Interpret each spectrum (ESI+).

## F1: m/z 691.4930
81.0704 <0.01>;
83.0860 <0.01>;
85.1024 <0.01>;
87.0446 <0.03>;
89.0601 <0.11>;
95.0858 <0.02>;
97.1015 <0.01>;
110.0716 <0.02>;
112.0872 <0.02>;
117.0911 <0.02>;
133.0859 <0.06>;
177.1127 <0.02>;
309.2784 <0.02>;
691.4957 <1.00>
By mass alone: 110.0716 C5H8N3+, 89.0601 C4H9O2+, 87.0446 C4H7O2+. Commonly read as 110.0716 (histidine immonium), 89.0601 (polyethylene glycol unit), though other structures fit. Formula: undetermined. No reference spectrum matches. It comes off at 353 s.

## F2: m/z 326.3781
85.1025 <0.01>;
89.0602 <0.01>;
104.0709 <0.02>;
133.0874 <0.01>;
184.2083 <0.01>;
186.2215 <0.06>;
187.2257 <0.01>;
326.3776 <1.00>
[M]+ of C22H48N; a weak lead is Didecyl-dimethylammonium, CCCCCCCCCC[N+](C)(C)CCCCCCCCCC or something close to it. Likely class: Organonitrogen compounds. (p = 0.61). It comes off at 360 s.
Ranked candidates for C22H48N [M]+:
  Didecyl-dimethylammonium, CCCCCCCCCC[N+](C)(C)CCCCCCCCCC: 61%
  none of these: 39%

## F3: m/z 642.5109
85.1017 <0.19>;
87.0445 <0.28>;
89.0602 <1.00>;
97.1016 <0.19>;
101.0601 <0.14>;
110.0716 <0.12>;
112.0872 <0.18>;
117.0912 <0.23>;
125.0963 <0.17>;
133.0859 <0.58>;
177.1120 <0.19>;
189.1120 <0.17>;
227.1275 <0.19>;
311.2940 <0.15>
Likely formula C33H68O10 ([M+NH4]+, ion C33H72NO10+). A better scan would help confirm this. (p = 0.77). It comes off at 360 s.
Ranked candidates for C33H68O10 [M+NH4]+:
  CCCCCCCCCCCCCCCOCCOCCOCCOCCOCCOCCOCCOCCOCCO: 37%
  none of these: 63%

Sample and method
Source given for the study: environmental samples
Mass spectrometer: Q Exactive
Material: surface swab
Setting: roommates apartment
Extract: 50% ethanol swab
Title: MS Human Habitat Group 4
Keywords: Room, floor, furniture, environment
Repository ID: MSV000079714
